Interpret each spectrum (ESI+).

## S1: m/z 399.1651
257.117:11  215.107:16 [C14H15O2+]
201.092:13 [C13H13O2+]  197.096:11 [C14H13O+]
193.086:12  189.092:16 [C12H13O2+]
185.097:14 [C13H13O+]  183.080:11 [C13H11O+]
175.076:13 [C11H11O2+]  173.096:17 [C12H13O+]
171.081:11 [C12H11O+]  161.096:11 [C11H13O+]
109.065:11 [C7H9O+]  74.097:100
Annotation: Best ion formula, uncertain: C19H27O9+. Elutes at 4.4 min.
Chance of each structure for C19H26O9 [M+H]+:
- 0.14 CC(=O)OC1CC(C)(OC(C)=O)C(=O)CCC2(C)OC2C2OC(=O)C(CO)C12
- 0.86 other

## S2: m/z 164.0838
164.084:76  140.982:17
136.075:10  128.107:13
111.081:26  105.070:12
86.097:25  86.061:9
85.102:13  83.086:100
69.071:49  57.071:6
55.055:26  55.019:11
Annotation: Neutral losses: HCl to 128.107. By mass alone: 128.107 C7H14NO+, 111.081 C7H11O+, 105.070 C8H9+, 86.097 C5H12N+, 86.061 C4H8NO+, 85.102 C6H13+, 83.086 C6H11+, 69.071 C5H9+. Commonly read as 86.097 (leucine or isoleucine immonium), though other structures fit. Formula: undetermined. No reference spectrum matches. Elutes at 4.7 min.

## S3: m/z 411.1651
411.167:18 [C20H27O9+ precursor]  287.127:21
231.101:17  227.106:21
217.085:20  215.106:23
201.091:17 [C13H13O2+]  199.112:18 [C14H15O+]
189.091:17  187.111:16
175.076:16 [C11H11O2+]  109.065:17 [C7H9O+]
74.097:100  57.071:16 [C4H9+]
Annotation: Best ion formula, uncertain: C20H27O9+. Elutes at 4.5 min.

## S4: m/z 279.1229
279.126:35 [C15H19O5+ precursor]  262.143:29
233.117:40 [C14H17O3+ (loss of CH2O2)]  220.133:100
219.100:27  215.107:28 [C14H15O2+ (loss of CH2O2 + H2O)]
205.121:24  192.138:57
191.107:35 [C12H15O2+ (loss of C3H4O3)]  187.112:30 [C13H15O+ (loss of C2H4O4)]
173.096:43 [C12H13O+]  159.080:36 [C11H11O+]
145.102:38 [C11H13+]  119.086:32 [C9H11+]
Annotation: Ion C15H19O5+, likely [M+H]+ of C15H18O5; structure open. Elutes at 4.3 min.

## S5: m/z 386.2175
351.144:5  305.138:4
287.129:5 [C17H19O4+ (loss of C2H13NO3)]  190.159:8 [C13H20N+]
74.097:100 [C4H12N+]  57.071:10 [C4H9+]
Annotation: Best ion formula, uncertain: C19H32NO7+. This ion alone may not settle the call. Elutes at 4.3 min.

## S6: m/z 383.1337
383.133:26 [C18H23O9+ precursor]  259.097:29 [C15H15O4+]
245.118:23 [C15H17O3+]  231.101:30
227.106:25  217.087:25 [C13H13O3+]
215.107:21 [C14H15O2+]  213.092:21 [C14H13O2+]
203.106:25 [C13H15O2+]  199.112:24 [C14H15O+]
189.091:21 [C12H13O2+]  173.096:28 [C12H13O+]
159.081:24 [C11H11O+]  74.097:100
Annotation: Ion C18H23O9+, likely [M+H]+ of C18H22O9; structure open. Elutes at 4.1 min.

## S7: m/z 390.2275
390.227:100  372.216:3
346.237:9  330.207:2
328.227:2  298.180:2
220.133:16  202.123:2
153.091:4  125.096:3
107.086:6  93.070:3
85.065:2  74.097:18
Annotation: Neutral losses: C2H4O2 to 330.207. By mass alone: 107.086 C8H11+, 93.070 C7H9+, 85.065 C5H9O+, 74.097 C4H12N+. Formula: undetermined. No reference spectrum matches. Elutes at 4.0 min.

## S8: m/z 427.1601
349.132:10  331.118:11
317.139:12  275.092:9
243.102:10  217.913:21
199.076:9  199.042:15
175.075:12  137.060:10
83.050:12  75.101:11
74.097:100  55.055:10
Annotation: Best ion formula, uncertain: C20H27O10+. This ion alone may not settle the call. Much of the strong signal is not assigned to this ion. Elutes at 4.1 min.

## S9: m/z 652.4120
177.112:7 [C8H17O4+ (*CCOCCOCCOCCO)]  133.086:41 [C6H13O3+ (*CCOCCOCCO)]
89.060:100 [C4H9O2+ (*CCOCCO)]  87.045:12 [C4H7O2+]
74.097:6
Annotation: Likely HO-PEG14-OH, OCCOCCOCCOCCOCCOCCOCCOCCOCCOCCOCCOCCOCCOCCO (C28H58O15, [M+NH4]+). Elutes at 4.1 min.
Chance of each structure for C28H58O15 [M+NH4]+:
- 0.85 HO-PEG14-OH, OCCOCCOCCOCCOCCOCCOCCOCCOCCOCCOCCOCCOCCOCCO
- 0.15 other

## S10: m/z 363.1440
363.146:100 [C19H23O7+ precursor]  345.137:64
317.141:48  299.128:56 [C18H19O4+ (loss of CH2O2 + H2O)]
271.133:60 [C17H19O3+ (loss of C2H4O4)]  257.117:63 [C16H17O3+]
243.102:62 [C15H15O3+]  239.107:51 [C16H15O2+]
215.106:55  211.112:47 [C15H15O+]
199.111:45  183.116:48
173.096:54 [C12H13O+]  157.101:49 [C12H13+]
Annotation: Ion C19H23O7+, likely [M+H]+ of C19H22O7; structure open. Elutes at 3.9 min.
Chance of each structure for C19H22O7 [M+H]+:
- 0.12 Nagilactone C, CC(C)c1oc(=O)cc2c1C(O)C1OC(=O)C3(C)C(O)C4OC4C2(C)C13
- 0.88 other

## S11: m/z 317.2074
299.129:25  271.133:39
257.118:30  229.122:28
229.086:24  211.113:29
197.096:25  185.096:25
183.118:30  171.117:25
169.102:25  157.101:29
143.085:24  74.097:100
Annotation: By mass alone: 74.097 C4H12N+. Formula: undetermined. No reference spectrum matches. Elutes at 4.0 min.

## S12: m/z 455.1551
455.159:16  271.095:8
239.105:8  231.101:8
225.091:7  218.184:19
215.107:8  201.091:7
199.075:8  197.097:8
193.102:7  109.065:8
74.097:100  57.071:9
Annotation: By mass alone: 109.065 C7H9O+, 74.097 C4H12N+. Formula: undetermined. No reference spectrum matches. Elutes at 4.4 min.

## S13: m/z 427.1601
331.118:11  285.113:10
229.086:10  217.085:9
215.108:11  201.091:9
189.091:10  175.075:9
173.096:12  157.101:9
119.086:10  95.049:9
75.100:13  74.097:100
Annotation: The ion is C20H27O10+. This ion alone may not settle the call. Much of the strong signal is not assigned to this ion. Elutes at 4.6 min.

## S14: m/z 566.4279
566.428:100 [C30H56N5O5+ precursor]  548.418:61 [C30H54N5O4+ (loss of H2O)]
453.346:9 [C24H45N4O4+]  435.333:25 [C24H43N4O3+]
341.244:8 [C18H33N2O4+]  322.249:29 [C18H32N3O2+]
228.160:17 [C12H22NO3+]  226.191:16 [C12H24N3O+]
219.134:25 [C9H19N2O4+]  209.165:45 [C12H21N2O+]
114.092:72 [C6H12NO+]  113.108:12 [C6H13N2+]
96.081:24 [C6H10N+]  74.097:81 [C4H12N+]
Annotation: Tentatively O=C1CCCCCNC(=O)CCCCCNC(=O)CCCCCNC(=O)CCCCCNC(=O)CCCCCN1 (C30H55N5O5, [M+H]+). Elutes at 4.3 min.
Chance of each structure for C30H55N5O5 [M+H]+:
- 0.55 O=C1CCCCCNC(=O)CCCCCNC(=O)CCCCCNC(=O)CCCCCNC(=O)CCCCCN1
- 0.45 other

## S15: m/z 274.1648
256.155:9 [C13H22NO4+ (loss of H2O)]  228.160:28 [C12H22NO3+ (loss of CH2O2)]
224.128:29 [C12H18NO3+ (loss of CH6O2)]  206.118:21 [C12H16NO2+ (loss of CH8O3)]
178.122:8 [C11H16NO+ (loss of C2H8O4)]  146.118:7 [C7H16NO2+]
129.091:19 [C7H13O2+]  114.092:100 [C6H12NO+]
97.065:6 [C6H9O+]  96.081:41 [C6H10N+]
69.071:17 [C5H9+]
Annotation: Tentatively 6-[(6-methoxy-6-oxohexyl)amino]-6-oxohexanoic acid, COC(=O)CCCCCNC(=O)CCCCC(=O)O (C13H23NO5, [M+H]+). Likely class: Fatty Acyls. Elutes at 4.2 min.
Chance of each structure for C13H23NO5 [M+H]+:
- 0.67 6-[(6-methoxy-6-oxohexyl)amino]-6-oxohexanoic acid, COC(=O)CCCCCNC(=O)CCCCC(=O)O
- 0.33 other

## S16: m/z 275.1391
275.137:27 [C15H19N2O3+ precursor]  257.129:100 [C15H17N2O2+ (loss of H2O)]
242.105:57 [C14H14N2O2+•]  229.132:8
229.099:37 [C13H13N2O2+ (loss of C2H6O)]  228.089:39
215.107:11 [C14H15O2+ (loss of CH4N2O)]  212.107:15 [C14H14NO+ (loss of CH5NO2)]
204.139:6 [C13H18NO+ (loss of C2HNO2)]  187.111:7
187.075:7  159.080:7 [C11H11O+]
115.095:12  114.091:15 [C6H12NO+]
Annotation: Ion C15H19N2O3+, likely [M+H]+ of C15H18N2O3; structure open. Elutes at 4.1 min.

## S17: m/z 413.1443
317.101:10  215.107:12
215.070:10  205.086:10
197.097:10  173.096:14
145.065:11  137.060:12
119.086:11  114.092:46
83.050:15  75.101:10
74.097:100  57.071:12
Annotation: Best ion formula, uncertain: C19H25O10+. A better scan would help confirm this. Much of the strong signal is not assigned to this ion. Elutes at 4.5 min.

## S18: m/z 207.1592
161.133:17  161.096:33
161.060:15  147.117:20
147.081:35  133.102:28
133.065:21  119.086:36 [C9H11+ (loss of CH12O4)]
107.086:15 [C8H11+]  105.070:23 [C8H9+]
101.097:15 [C6H13O+]  89.060:100 [C4H9O2+]
85.029:22 [C4H5O2+]  57.071:30 [C4H9+]
Annotation: Likely Triethylene glycol monobutyl ether, CCCCOCCOCCOCCO or a close isomer (C10H22O4, [M+H]+). Elutes at 4.4 min.
Chance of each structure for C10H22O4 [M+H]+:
- 0.49 Triethylene glycol monobutyl ether, CCCCOCCOCCOCCO
- 0.51 other

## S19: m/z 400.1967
114.092:14  74.097:100
57.071:9 [C4H9+]
Annotation: Best ion formula, uncertain: C19H30NO8+. Elutes at 4.6 min.

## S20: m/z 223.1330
223.133:100 [C13H19O3+ precursor]  205.122:21 [C13H17O2+ (loss of H2O)]
179.107:28 [C11H15O2+ (loss of C2H4O)]  177.127:9 [C12H17O+ (loss of CH2O2)]
165.092:6 [C10H13O2+ (loss of C3H6O)]  163.112:6 [C11H15O+ (loss of C2H4O2)]
163.075:7 [C10H11O2+ (loss of C3H8O)]  139.075:7 [C8H11O2+ (loss of C5H8O)]
137.096:6 [C9H13O+ (loss of C4H6O2)]  135.080:6 [C9H11O+ (loss of C4H8O2)]
121.102:6 [C9H13+]  121.065:6 [C8H9O+]
107.086:8 [C8H11+]  83.050:5 [C5H7O+]
Annotation: Ion C13H19O3+, likely [M+H]+ of C13H18O3; structure open. Elutes at 4.4 min.

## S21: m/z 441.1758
257.081:12  243.102:14 [C15H15O3+]
227.107:12 [C15H15O2+]  217.086:14 [C13H13O3+]
183.118:11 [C14H15+]  157.101:13 [C12H13+]
147.080:13 [C10H11O+]  145.102:11 [C11H13+]
125.060:11 [C7H9O2+]  121.065:12 [C8H9O+]
109.065:11 [C7H9O+]  83.050:13 [C5H7O+]
75.100:16  74.097:100
Annotation: Best ion formula, uncertain: C21H29O10+. Elutes at 4.5 min.

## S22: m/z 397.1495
397.149:20 [C19H25O9+ precursor]  379.140:20 [C19H23O8+ (loss of H2O)]
333.133:19  287.127:17
273.112:23  245.116:17
231.101:18 [C14H15O3+]  227.107:19 [C15H15O2+]
213.091:17 [C14H13O2+]  203.107:18 [C13H15O2+]
189.091:16  185.096:19 [C13H13O+]
173.096:15 [C12H13O+]  74.097:100
Annotation: Ion C19H25O9+, likely [M+H]+ of C19H24O9; structure open. Elutes at 4.5 min.

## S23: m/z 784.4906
336.069:7  299.891:5
177.113:6 [C8H17O4+ (*CCOCCOCCOCCO)]  133.086:41 [C6H13O3+ (*CCOCCOCCO)]
89.060:100 [C4H9O2+ (*CCOCCO)]  87.045:12 [C4H7O2+]
54.902:5
Annotation: Likely HO-PEG17-OH, OCCOCCOCCOCCOCCOCCOCCOCCOCCOCCOCCOCCOCCOCCOCCOCCOCCO (C34H70O18, [M+NH4]+). Likely class: Organooxygen compounds. Elutes at 4.5 min.
Chance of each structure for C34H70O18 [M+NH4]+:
- 0.86 HO-PEG17-OH, OCCOCCOCCOCCOCCOCCOCCOCCOCCOCCOCCOCCOCCOCCOCCOCCOCCO
- 0.14 other

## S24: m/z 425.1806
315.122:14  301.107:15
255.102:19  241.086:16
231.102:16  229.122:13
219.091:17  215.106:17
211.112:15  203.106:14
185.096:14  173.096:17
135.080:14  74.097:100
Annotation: The ion is C21H29O9+. A better scan would help confirm this. Elutes at 4.2 min.

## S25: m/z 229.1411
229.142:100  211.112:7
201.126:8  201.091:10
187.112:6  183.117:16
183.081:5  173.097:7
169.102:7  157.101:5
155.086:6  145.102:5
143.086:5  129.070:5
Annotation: The ion is C10H22NaO4+. This ion alone may not settle the call. Elutes at 4.4 min.

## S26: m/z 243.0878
243.088:100 [C12H11N4O2+ precursor]  218.047:2
216.077:24 [C11H10N3O2+ (loss of HCN)]  215.107:1
200.082:7 [C11H10N3O+ (loss of HNCO)]  198.066:5 [C11H8N3O+ (loss of CH3NO)]
197.133:2  197.097:1
190.097:1  183.117:2
183.081:1  172.087:26 [C10H10N3+ (loss of C2HNO2)]
169.101:1  155.086:1
Annotation: Tentatively lumichrome, Cc1cc2nc3[nH]c(=O)[nH]c(=O)c3nc2cc1C (C12H10N4O2, [M+H]+). Elutes at 4.6 min.
Chance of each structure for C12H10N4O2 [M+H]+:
- 0.67 lumichrome, Cc1cc2nc3[nH]c(=O)[nH]c(=O)c3nc2cc1C
- 0.07 8,9-dimethyl-1H-pyrimido[5,4-c]cinnoline-2,4-dione, Cc1cc2nnc3c(=O)[nH]c(=O)[nH]c3c2cc1C
- 0.26 other

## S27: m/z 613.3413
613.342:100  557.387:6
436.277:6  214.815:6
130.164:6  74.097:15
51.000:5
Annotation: Best ion formula, uncertain: C26H54NaO14+. This ion alone may not settle the call. Elutes at 3.9 min.

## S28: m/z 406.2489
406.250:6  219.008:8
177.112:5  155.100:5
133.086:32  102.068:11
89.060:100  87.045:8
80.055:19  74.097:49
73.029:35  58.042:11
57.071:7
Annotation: By mass alone: 133.086 C6H13O3+, 89.060 C4H9O2+, 87.045 C4H7O2+, 74.097 C4H12N+, 73.029 C3H5O2+. Commonly read as 133.086 (polyethylene glycol unit), 89.060 (polyethylene glycol unit), though other structures fit. Formula: undetermined. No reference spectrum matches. Elutes at 4.6 min.

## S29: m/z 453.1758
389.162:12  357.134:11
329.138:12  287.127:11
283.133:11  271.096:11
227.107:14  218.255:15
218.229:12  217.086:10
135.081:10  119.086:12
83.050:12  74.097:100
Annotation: Best ion formula, uncertain: C22H29O10+. A better scan would help confirm this. Elutes at 4.7 min.

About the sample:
Source given for the study: environmental samples
Instrument: Q Exactive HF
Preparation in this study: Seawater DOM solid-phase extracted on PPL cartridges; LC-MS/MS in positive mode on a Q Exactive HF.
This injection: method: LC-MS/MS positive mode, Q Exactive HF; setting: ocean cast 43; extract: PPL solid-phase extraction; material: seawater dissolved organic matter
Title: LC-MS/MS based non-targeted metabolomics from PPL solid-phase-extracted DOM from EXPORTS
